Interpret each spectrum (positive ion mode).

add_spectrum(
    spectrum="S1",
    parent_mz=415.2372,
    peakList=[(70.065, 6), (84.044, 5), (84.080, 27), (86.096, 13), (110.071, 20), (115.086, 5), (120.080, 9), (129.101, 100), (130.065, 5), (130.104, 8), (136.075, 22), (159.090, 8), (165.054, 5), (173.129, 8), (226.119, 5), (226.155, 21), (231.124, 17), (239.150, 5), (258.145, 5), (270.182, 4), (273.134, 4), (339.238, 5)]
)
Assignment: Low-mass fragments fit 86.096 C5H12N+, 84.080 C5H10N+, 70.065 C4H8N+. Often a marker: 84.080 (lysine or pipecolate immonium); isomers are possible. Formula: undetermined. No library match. Observed at 168 s.

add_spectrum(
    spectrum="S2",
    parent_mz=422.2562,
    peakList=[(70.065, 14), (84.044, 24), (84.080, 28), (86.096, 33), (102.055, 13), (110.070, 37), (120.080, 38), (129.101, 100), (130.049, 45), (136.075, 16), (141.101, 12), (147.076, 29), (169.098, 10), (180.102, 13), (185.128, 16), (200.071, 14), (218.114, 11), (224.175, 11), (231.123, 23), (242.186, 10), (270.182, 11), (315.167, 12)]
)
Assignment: Low-mass fragments fit 147.076 C5H11N2O3+, 102.055 C4H8NO2+, 86.096 C5H12N+, 84.080 C5H10N+, 84.044 C4H6NO+, 70.065 C4H8N+. Often a marker: 86.096 (leucine or isoleucine immonium), 84.080 (lysine or pipecolate immonium), 84.044 (glutamate or glutamine fragment); isomers are possible. Formula: undetermined. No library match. Observed at 168 s.

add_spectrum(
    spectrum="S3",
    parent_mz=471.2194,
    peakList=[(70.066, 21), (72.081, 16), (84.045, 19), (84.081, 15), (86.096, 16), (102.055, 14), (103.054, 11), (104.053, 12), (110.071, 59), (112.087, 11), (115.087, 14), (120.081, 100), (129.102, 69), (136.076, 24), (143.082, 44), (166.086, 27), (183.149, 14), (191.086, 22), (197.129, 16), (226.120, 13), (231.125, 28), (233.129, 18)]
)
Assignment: Low-mass fragments fit 143.082 C6H11N2O2+, 115.087 C5H11N2O+, 112.087 C5H10N3+, 102.055 C4H8NO2+, 86.096 C5H12N+, 84.081 C5H10N+, 84.045 C4H6NO+, 72.081 C4H10N+, 70.066 C4H8N+. Often a marker: 86.096 (leucine or isoleucine immonium), 84.045 (glutamate or glutamine fragment), 70.066 (proline immonium); isomers are possible. Formula: undetermined. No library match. Observed at 170 s.

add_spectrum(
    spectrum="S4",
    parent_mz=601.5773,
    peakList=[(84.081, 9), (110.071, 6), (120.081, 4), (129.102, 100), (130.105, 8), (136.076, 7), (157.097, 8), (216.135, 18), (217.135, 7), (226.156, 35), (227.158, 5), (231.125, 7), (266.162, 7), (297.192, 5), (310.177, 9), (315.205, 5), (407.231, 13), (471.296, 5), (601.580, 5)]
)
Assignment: Low-mass fragments fit 110.071 C5H8N3+, 84.081 C5H10N+. Formula: undetermined. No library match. Observed at 170 s.

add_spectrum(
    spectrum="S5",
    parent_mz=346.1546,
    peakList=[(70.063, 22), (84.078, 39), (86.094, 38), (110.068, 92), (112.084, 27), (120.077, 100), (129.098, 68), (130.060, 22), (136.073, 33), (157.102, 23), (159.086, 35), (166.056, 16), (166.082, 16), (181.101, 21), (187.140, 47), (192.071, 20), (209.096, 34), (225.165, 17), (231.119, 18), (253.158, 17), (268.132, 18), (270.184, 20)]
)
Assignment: Low-mass fragments fit 157.102 C12H13+. Formula: undetermined. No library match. Observed at 175 s.

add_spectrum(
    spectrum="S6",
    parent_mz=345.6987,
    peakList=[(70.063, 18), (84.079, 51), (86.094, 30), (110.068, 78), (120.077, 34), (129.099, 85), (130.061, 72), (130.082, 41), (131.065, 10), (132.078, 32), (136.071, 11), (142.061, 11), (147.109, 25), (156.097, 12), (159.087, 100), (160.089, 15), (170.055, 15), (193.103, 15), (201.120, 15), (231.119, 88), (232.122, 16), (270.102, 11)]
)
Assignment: Formula: undetermined. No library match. Observed at 177 s.

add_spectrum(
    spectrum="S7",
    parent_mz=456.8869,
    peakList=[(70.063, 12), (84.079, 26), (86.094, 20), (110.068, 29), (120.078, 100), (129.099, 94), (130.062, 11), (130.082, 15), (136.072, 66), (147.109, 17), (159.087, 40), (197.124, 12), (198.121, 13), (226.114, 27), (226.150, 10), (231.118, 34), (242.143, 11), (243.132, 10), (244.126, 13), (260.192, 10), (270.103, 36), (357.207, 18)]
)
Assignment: Formula: undetermined. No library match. Observed at 178 s.

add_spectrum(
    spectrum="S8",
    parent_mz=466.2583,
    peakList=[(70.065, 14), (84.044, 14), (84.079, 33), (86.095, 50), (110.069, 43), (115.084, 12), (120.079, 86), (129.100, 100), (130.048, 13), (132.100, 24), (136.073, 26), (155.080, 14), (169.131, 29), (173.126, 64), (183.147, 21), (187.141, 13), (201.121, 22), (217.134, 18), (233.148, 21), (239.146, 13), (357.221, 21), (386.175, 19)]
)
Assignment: Low-mass fragments fit 70.065 C4H8N+. Formula: undetermined. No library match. Observed at 184 s.

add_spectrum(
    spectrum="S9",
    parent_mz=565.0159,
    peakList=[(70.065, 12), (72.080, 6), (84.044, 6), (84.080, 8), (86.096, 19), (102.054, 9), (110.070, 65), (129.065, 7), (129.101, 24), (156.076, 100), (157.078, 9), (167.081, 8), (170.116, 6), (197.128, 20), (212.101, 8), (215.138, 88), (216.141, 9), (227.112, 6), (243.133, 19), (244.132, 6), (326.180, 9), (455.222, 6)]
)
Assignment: Low-mass fragments fit 86.096 C5H12N+, 72.080 C4H10N+, 70.065 C4H8N+. Often a marker: 86.096 (leucine or isoleucine immonium); isomers are possible. Formula: undetermined. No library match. Observed at 185 s.

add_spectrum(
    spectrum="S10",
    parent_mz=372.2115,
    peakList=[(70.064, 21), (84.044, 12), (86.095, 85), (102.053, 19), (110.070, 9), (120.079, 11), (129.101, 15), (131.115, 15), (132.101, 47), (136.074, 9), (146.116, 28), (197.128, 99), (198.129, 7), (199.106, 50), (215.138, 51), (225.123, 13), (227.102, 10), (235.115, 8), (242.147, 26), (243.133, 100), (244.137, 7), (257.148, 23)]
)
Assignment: Low-mass fragments fit 84.044 C4H6NO+, 70.064 C4H8N+. Often a marker: 70.064 (proline immonium); isomers are possible. Formula: undetermined. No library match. Observed at 185 s.

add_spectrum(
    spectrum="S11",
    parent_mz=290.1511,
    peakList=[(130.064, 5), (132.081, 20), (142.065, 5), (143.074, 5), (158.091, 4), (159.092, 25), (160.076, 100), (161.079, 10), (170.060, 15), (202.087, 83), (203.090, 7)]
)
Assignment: [M+H]+ of C15H19N3O3; probably COC(=O)C(Cc1c[nH]c2ccccc12)NC(=O)C(C)N or a near isomer. Class: Carboxylic acids and derivatives. Confidence 0.76. Observed at 187 s.
Annotated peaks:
- 130.064 = C9H8N+
- 132.081 = C9H10N+
- 142.065 = C10H8N+
- 159.092 = C10H11N2+
- 160.076 = C10H10NO+
- 170.060 = C11H8NO+
- 202.087 = C12H12NO2+ (C3H8N2O lost)
Candidates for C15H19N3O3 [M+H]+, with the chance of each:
- COC(=O)C(Cc1c[nH]c2ccccc12)NC(=O)C(C)N: 76%
- not listed: 24%

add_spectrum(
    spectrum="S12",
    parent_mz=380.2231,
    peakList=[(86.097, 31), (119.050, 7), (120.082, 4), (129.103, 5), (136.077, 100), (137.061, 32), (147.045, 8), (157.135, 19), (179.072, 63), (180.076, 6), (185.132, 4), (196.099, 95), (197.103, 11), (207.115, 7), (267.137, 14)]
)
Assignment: Best ion formula, uncertain: C19H30N3O5+. This scan alone may not settle the call. Confidence 0.64. Observed at 188 s.
Annotated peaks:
- 86.097 = C5H12N+
- 119.050 = C8H7O+
- 136.077 = C8H10NO+
- 137.061 = C8H9O2+
- 147.045 = C9H7O2+
- 179.072 = C13H9N+•
- 196.099 = C13H12N2+•

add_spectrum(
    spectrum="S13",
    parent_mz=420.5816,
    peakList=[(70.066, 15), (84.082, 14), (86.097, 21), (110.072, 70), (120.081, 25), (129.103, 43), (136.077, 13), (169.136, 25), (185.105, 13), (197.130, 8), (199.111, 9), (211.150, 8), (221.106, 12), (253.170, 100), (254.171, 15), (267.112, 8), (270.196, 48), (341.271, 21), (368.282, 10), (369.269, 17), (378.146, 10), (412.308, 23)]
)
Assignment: Low-mass fragments fit 136.077 C8H10NO+, 86.097 C5H12N+, 84.082 C5H10N+, 70.066 C4H8N+. Often a marker: 86.097 (leucine or isoleucine immonium), 70.066 (proline immonium); isomers are possible. Formula: undetermined. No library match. Observed at 189 s.

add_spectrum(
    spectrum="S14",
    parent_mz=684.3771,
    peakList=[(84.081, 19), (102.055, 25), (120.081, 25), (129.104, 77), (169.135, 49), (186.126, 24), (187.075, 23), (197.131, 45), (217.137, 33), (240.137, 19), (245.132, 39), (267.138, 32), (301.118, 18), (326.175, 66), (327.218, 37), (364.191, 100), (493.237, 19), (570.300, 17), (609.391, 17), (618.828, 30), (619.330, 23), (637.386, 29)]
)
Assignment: Low-mass fragments fit 169.135 C9H17N2O+, 102.055 C4H8NO2+, 84.081 C5H10N+. Often a marker: 84.081 (lysine or pipecolate immonium); isomers are possible. Formula: undetermined. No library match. Observed at 189 s.

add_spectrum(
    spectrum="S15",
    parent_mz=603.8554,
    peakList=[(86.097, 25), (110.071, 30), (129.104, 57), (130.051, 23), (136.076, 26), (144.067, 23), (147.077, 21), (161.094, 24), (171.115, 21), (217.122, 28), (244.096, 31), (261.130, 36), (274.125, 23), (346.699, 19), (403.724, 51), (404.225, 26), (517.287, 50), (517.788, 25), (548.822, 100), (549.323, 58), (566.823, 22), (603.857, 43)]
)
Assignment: Low-mass fragments fit 144.067 C6H10NO3+, 130.051 C5H8NO3+, 86.097 C5H12N+. Often a marker: 86.097 (leucine or isoleucine immonium); isomers are possible. Formula: undetermined. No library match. Observed at 189 s.

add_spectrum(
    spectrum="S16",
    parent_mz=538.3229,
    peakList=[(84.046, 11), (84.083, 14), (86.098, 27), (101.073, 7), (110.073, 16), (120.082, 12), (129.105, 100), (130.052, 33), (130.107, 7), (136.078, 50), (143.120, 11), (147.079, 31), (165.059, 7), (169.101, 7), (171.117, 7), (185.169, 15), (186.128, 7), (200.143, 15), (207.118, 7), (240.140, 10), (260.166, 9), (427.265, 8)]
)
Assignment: Low-mass fragments fit 171.117 C13H15+, 169.101 C13H13+. Formula: undetermined. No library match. Observed at 191 s.

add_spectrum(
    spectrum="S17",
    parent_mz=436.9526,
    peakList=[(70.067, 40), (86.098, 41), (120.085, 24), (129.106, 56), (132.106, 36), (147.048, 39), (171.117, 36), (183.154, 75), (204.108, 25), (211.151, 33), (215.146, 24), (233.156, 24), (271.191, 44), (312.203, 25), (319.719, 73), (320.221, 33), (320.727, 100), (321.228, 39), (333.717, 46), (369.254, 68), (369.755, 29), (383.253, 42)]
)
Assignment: Low-mass fragments fit 171.117 C13H15+. Formula: undetermined. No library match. Observed at 192 s.

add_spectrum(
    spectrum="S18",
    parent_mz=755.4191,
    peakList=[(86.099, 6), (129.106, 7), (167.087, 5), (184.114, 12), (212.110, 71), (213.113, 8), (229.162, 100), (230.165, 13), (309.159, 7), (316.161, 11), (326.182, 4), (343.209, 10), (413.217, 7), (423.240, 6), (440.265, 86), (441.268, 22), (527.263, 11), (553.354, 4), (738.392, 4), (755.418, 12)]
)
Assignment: Formula: undetermined. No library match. Observed at 199 s.

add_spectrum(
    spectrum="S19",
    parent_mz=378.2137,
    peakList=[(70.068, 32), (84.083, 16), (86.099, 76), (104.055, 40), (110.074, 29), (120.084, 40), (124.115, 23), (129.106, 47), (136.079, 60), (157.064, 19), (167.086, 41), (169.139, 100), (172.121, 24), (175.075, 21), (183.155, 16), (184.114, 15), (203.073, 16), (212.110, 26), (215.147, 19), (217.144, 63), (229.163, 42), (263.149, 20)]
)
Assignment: Best ion formula, uncertain: C17H32NO8+. The call may need more than this one scan. Much of the strong signal is not assigned to this ion. Observed at 199 s.

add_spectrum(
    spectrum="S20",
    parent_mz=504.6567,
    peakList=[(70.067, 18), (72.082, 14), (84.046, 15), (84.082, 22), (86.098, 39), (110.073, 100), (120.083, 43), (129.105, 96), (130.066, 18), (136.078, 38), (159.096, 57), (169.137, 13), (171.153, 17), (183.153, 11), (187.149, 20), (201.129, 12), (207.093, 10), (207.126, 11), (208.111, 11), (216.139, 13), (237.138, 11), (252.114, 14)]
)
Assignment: Low-mass fragments fit 130.066 C9H8N+. Often a marker: 130.066 (indole methylene); isomers are possible. Formula: undetermined. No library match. Observed at 201 s.

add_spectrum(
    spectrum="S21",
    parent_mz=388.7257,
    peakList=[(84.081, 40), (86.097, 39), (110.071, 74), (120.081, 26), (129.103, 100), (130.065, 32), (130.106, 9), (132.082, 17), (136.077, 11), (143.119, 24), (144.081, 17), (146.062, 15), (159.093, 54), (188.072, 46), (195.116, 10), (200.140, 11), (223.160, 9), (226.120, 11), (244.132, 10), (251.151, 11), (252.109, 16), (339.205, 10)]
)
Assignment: Low-mass fragments fit 144.081 C10H10N+, 143.119 C7H15N2O+, 136.077 C8H10NO+, 132.082 C9H10N+, 130.065 C9H8N+, 86.097 C5H12N+, 84.081 C5H10N+. Often a marker: 130.065 (indole methylene), 86.097 (leucine or isoleucine immonium), 84.081 (lysine or pipecolate immonium); isomers are possible. Formula: undetermined. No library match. Observed at 202 s.

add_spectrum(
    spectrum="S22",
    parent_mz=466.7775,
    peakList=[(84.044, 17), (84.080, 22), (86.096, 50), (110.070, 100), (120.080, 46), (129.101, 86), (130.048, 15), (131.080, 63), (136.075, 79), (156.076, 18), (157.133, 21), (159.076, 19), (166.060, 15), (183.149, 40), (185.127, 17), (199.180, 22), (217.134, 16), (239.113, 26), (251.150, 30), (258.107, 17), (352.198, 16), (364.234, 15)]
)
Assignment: Low-mass fragments fit 86.096 C5H12N+, 84.080 C5H10N+, 84.044 C4H6NO+. Often a marker: 86.096 (leucine or isoleucine immonium), 84.080 (lysine or pipecolate immonium), 84.044 (glutamate or glutamine fragment); isomers are possible. Formula: undetermined. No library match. Observed at 203 s.

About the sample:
Sample origin: Mus musculus
Instrument: impact
Study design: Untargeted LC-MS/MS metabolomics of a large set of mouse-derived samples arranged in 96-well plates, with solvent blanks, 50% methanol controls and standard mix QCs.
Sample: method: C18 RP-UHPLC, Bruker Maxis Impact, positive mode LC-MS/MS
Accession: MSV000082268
